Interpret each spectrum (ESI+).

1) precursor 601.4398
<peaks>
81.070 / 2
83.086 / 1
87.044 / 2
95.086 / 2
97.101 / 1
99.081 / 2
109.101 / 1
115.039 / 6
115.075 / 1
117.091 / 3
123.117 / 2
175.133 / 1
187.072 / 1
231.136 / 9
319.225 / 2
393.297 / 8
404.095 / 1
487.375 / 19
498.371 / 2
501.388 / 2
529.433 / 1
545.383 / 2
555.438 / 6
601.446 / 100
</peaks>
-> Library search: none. No formula scored well. By mass alone: 123.117 C9H15+, 117.091 C6H13O2+, 115.075 C6H11O2+, 115.039 C5H7O3+, 109.101 C8H13+, 99.081 C6H11O+, 97.101 C7H13+, 95.086 C7H11+, 87.044 C4H7O2+, 83.086 C6H11+, 81.070 C6H9+. Retention time: 420 s.

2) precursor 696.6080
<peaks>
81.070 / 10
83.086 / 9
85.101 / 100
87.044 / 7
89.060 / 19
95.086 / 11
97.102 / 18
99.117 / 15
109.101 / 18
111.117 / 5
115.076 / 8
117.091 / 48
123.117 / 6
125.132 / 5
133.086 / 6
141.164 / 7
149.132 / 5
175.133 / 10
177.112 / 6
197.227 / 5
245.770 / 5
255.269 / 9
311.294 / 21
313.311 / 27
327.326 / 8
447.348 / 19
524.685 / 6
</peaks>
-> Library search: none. Ranked ion formulas (unconfirmed): C41H82N3O3S+ (score 0.58, explains 97%). Assuming C41H82N3O3S+: main product ions: 327.326 C21H43O2+, 313.311 C20H41O2+, 311.294 C20H39O2+, 255.269 C17H35O+, 197.227 C14H29+, 175.133 C9H19O3+, 149.132 C11H17+, 141.164 C10H21+, 125.132 C9H17+, 123.117 C9H15+, 117.091 C6H13O2+, 115.076 C6H11O2+, 111.117 C8H15+, 109.101 C8H13+, 99.117 C7H15+, 97.102 C7H13+, 95.086 C7H11+, 87.044 C4H7O2+, 85.101 C6H13+, 83.086 C6H11+, 81.070 C6H9+. Retention time: 421 s.

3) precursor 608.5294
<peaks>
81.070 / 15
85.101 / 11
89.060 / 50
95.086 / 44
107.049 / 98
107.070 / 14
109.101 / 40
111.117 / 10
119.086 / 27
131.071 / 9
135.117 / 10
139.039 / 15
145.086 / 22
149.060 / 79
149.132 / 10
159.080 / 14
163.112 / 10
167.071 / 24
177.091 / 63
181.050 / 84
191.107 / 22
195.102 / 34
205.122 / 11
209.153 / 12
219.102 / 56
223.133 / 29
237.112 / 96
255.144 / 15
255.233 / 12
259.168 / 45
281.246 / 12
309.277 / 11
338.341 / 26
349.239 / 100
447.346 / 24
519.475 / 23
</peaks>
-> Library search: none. No formula scored well. By mass alone: 163.112 C11H15O+, 149.132 C11H17+, 145.086 C7H13O3+, 139.039 C7H7O3+, 135.117 C10H15+, 131.071 C6H11O3+, 119.086 C9H11+, 111.117 C8H15+, 109.101 C8H13+, 107.070 C4H11O3+, 107.049 C7H7O+, 95.086 C7H11+, 89.060 C4H9O2+, 85.101 C6H13+, 81.070 C6H9+. Often a marker: 89.060 (polyethylene glycol unit); isomers are possible. Retention time: 423 s.

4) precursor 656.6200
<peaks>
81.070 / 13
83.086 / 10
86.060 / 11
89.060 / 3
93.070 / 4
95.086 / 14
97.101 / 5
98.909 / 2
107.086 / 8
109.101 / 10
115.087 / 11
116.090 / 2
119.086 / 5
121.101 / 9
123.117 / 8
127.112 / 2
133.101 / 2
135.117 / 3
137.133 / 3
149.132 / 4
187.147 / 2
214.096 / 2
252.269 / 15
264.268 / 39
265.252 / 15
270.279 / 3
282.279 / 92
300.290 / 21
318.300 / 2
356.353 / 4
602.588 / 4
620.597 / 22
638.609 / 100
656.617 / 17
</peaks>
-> Tentatively the lipid Cer 40:0;O4 (C40H81NO5, [M+H]+). Estimated probability 0.54. Retention time: 423 s.
Fragment ions: 656.617 precursor; 638.609 C40H80NO4+ (H2O lost); 620.597 C40H78NO3+ (2 H2O lost); 602.588 C40H76NO2+ (3 H2O lost); 300.290 C18H38NO2+; 282.279 C18H36NO+; 265.252 C18H33O+; 264.268 C18H34N+; 252.269 C17H34N+; 123.117 C9H15+; 121.101 C9H13+; 119.086 C9H11+; 109.101 C8H13+; 107.086 C8H11+; 97.101 C7H13+; 95.086 C7H11+; 93.070 C7H9+; 86.060 C4H8NO+; 83.086 C6H11+; 81.070 C6H9+

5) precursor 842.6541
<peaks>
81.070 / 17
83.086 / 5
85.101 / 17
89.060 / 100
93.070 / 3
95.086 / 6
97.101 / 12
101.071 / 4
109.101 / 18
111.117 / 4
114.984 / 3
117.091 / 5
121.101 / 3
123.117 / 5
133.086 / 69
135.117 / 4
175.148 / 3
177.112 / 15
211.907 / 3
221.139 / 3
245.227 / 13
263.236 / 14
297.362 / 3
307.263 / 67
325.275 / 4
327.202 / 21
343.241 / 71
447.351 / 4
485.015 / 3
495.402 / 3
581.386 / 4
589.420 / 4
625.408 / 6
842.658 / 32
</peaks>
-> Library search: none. No formula scored well. By mass alone: 133.086 C6H13O3+, 109.101 C8H13+, 97.101 C7H13+, 95.086 C7H11+, 89.060 C4H9O2+, 85.101 C6H13+, 83.086 C6H11+, 81.070 C6H9+. Often a marker: 133.086 (polyethylene glycol unit), 89.060 (polyethylene glycol unit); isomers are possible. Retention time: 424 s.

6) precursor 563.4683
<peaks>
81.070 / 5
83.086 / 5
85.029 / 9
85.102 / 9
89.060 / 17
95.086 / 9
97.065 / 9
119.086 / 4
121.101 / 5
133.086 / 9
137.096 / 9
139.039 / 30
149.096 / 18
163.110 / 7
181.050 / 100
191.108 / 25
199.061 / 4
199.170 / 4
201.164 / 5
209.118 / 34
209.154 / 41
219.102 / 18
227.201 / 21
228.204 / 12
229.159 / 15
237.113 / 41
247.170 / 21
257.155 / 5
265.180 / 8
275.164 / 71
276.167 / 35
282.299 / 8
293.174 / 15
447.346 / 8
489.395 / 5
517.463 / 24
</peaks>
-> Best ion formula, uncertain: C35H63O5+. Estimated probability 0.59. Retention time: 425 s.
Fragment ions: 517.463 C34H61O3+ (CH2O2 lost); 489.395 C31H53O4+ (C4H10O lost); 447.346 C28H47O4+ (C7H16O lost); 293.174 C17H25O4+; 275.164 C17H23O3+; 265.180 C16H25O3+; 257.155 C17H21O2+; 247.170 C16H23O2+; 237.113 C13H17O4+; 229.159 C16H21O+; 227.201 C14H27O2+; 219.102 C13H15O3+; 209.154 C13H21O2+; 209.118 C12H17O3+; 201.164 C15H21+; 199.170 C12H23O2+; 191.108 C12H15O2+; 181.050 C9H9O4+; 149.096 C10H13O+; 139.039 C7H7O3+; 137.096 C9H13O+; 121.101 C9H13+; 119.086 C9H11+; 97.065 C6H9O+; 95.086 C7H11+; 85.102 C6H13+; 85.029 C4H5O2+; 83.086 C6H11+; 81.070 C6H9+

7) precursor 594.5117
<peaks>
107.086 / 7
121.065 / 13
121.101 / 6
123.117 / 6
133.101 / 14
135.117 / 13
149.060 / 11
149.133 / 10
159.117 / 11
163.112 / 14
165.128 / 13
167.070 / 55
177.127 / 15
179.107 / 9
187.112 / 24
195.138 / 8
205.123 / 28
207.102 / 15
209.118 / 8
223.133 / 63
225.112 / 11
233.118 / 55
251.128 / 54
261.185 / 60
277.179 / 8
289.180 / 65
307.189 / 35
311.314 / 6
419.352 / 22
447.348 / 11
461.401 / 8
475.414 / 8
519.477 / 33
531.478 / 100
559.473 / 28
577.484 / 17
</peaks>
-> Best ion formula, uncertain: C36H68NO5+. This scan alone may not settle the call. Estimated probability 0.82. Retention time: 425 s.
Fragment ions: 577.484 C36H65O5+ (NH3 lost); 559.473 C36H63O4+ (H2O + NH3 lost); 531.478 C35H63O3+ (CH5NO2 lost); 519.477 C34H63O3+ (C2H5NO2 lost); 475.414 C31H55O3+ (C5H13NO2 lost); 419.352 C27H47O3+ (C9H21NO2 lost); 307.189 C18H27O4+; 289.180 C18H25O3+; 277.179 C17H25O3+; 261.185 C17H25O2+; 251.128 C14H19O4+; 233.118 C14H17O3+; 225.112 C12H17O4+; 223.133 C13H19O3+; 209.118 C12H17O3+; 207.102 C12H15O3+; 205.123 C13H17O2+; 195.138 C12H19O2+; 187.112 C13H15O+; 179.107 C11H15O2+; 177.127 C12H17O+; 167.070 C9H11O3+; 165.128 C11H17O+; 163.112 C11H15O+; 159.117 C12H15+; 149.133 C11H17+; 149.060 C9H9O2+; 135.117 C10H15+; 133.101 C10H13+; 123.117 C9H15+; 121.101 C9H13+; 121.065 C8H9O+; 107.086 C8H11+

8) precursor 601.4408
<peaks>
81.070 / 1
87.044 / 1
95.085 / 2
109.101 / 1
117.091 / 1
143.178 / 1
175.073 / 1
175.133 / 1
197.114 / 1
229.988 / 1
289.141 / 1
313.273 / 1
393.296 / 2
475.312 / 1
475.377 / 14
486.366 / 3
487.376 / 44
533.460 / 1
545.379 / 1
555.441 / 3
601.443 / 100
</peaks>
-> Best ion formula, uncertain: C35H62NaO6+. Estimated probability 0.68. Retention time: 425 s.
Fragment ions: 601.443 precursor; 555.441 C34H60NaO4+ (CH2O2 lost)

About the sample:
Organism or sample type: Amycolatopsis
Mass spectrometer: Q-Exactive
Study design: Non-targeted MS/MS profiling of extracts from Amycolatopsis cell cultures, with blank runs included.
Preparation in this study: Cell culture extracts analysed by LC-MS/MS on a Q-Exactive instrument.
Method: Q-Exactive LC-MS/MS
Material: cell culture extract
Study: Amycolatopsis Extracts
